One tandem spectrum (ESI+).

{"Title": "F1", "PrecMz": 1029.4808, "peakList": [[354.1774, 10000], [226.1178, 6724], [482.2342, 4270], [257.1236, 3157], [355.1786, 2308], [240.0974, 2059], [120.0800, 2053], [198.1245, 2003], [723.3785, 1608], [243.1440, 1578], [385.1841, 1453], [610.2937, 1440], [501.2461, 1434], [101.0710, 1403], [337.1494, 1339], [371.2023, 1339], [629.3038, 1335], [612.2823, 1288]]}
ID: Fragments with one fitting formula: 101.0710 C4H9N2O+. No confident formula. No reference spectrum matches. RT 4.6 min.

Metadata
Source given for the study: food metagenome
Instrument: maXis
Method: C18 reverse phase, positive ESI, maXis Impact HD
Material: food
Extract: ethanol-water
Study: GFOP - Food - Plate1-26;28
Keywords: Food, Global FoodOmics, GFOP, Beverage
